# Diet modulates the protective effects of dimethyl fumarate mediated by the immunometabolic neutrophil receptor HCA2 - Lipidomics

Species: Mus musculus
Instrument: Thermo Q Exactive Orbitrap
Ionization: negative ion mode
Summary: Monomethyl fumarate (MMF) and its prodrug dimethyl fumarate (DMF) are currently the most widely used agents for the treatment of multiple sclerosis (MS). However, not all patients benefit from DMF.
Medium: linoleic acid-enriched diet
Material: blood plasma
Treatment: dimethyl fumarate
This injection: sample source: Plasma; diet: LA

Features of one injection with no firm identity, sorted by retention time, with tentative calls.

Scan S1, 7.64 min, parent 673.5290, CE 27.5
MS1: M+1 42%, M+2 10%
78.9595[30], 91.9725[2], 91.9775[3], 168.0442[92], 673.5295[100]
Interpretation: Likely formula C37H75N2O6P ([M-H]-, ion C37H74N2O6P-).
Fragment ions: 78.9595 O3P-; 168.0442 C4H11NO4P-; 673.5295 C37H74N2O6P- precursor

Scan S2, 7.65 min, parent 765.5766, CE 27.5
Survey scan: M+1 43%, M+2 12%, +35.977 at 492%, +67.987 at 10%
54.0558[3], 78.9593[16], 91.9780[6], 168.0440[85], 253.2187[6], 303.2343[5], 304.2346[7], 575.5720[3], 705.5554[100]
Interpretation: Likely the lipid SM 34:0;O3 (C39H81N2O7P, [M+HCOO]-).
Fragment ions: 78.9593 O3P-; 168.0440 C4H11NO4P-; 253.2187 C16H29O2-; 303.2343 C20H31O2-; 705.5554 C38H78N2O7P-

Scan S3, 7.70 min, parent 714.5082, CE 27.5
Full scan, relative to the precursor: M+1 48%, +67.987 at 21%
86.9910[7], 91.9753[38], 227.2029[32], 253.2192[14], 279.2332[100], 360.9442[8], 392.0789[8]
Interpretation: Likely formula C39H74NO8P ([M-H]-, ion C39H73NO8P-). Class: Glycerophospholipids.
Possible structures for C39H74NO8P [M-H]- (probability): CCCCCC=CCC=CCCCCCCCC(=O)OC(COC(=O)CCCCCCCCCCCCC)COP(=O)(O)OCCN(C)C 26%; CCCCCC=CCC=CCCCCCCCC(=O)OCC(COP(=O)(O)OCCN(C)C)OC(=O)CCCCCCCCCCCCC 22%; not listed 52%
Fragment ions: 227.2029 C14H27O2-; 253.2192 C16H29O2-; 279.2332 C18H31O2-

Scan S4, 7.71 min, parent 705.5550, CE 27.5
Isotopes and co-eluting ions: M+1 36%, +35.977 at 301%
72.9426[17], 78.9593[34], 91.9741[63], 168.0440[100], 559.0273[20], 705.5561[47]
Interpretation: Best ion formula, uncertain: C38H78N2O7P-. This ion alone may not settle the call.
Fragment ions: 78.9593 O3P-; 168.0440 C4H11NO4P-; 705.5561 C38H78N2O7P- precursor

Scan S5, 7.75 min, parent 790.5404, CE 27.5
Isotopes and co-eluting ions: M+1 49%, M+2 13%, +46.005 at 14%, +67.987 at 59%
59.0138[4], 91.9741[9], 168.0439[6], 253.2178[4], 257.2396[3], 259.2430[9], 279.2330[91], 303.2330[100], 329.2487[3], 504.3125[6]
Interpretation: Likely formula C45H78NO8P ([M-H]-, ion C45H77NO8P-). Class: Glycerophospholipids.
Possible structures for C45H78NO8P [M-H]- (probability): PE-NMe2(20:4(5Z,8Z,11Z,14Z)/18:2(9Z,12Z)), CCCCCC=CCC=CCC=CCC=CCCCC(=O)OCC(COP(=O)(O)OCCN(C)C)OC(=O)CCCCCCCC=CCC=CCCCCC 30%; PE-NMe2(18:2(9Z,12Z)/20:4(5Z,8Z,11Z,14Z)), CCCCCC=CCC=CCC=CCC=CCCCC(=O)OC(COC(=O)CCCCCCCC=CCC=CCCCCC)COP(=O)(O)OCCN(C)C 29%; not listed 41%
Fragment ions: 168.0439 C4H11NO4P-; 259.2430 C19H31-; 279.2330 C18H31O2-; 303.2330 C20H31O2-; 504.3125 C25H47NO7P-

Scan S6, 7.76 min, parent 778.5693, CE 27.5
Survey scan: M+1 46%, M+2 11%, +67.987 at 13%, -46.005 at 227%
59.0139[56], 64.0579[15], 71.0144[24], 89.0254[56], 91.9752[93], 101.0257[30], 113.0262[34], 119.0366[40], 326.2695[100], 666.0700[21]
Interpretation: Best ion formula, uncertain: C41H80NO12-.
Fragment ions: 59.0139 C2H3O2-; 71.0144 C3H3O2-; 89.0254 C3H5O3-; 101.0257 C4H5O3-; 119.0366 C4H7O4-; 326.2695 C19H36NO3-

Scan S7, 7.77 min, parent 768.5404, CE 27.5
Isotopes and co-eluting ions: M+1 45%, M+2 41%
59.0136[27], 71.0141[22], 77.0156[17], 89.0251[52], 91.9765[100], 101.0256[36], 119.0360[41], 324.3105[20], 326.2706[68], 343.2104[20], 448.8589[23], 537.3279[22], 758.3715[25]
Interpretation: Likely the lipid HexCer 34:0;O4 (C40H79NO10, [M+Cl]-). This ion alone may not settle the call.
Fragment ions: 59.0136 C2H3O2-; 71.0141 C3H3O2-; 77.0156 C3H6Cl-; 89.0251 C3H5O3-; 101.0256 C4H5O3-; 119.0360 C4H7O4-; 326.2706 C19H36NO3-; 343.2104 C25H27O-

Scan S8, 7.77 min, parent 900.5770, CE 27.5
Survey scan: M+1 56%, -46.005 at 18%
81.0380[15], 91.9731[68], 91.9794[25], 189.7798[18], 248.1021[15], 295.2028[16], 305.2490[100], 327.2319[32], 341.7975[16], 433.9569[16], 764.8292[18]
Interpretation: Best ion formula, uncertain: C51H83NO10P-. This scan alone may not settle the call. Much of the strong signal is not assigned to this ion.
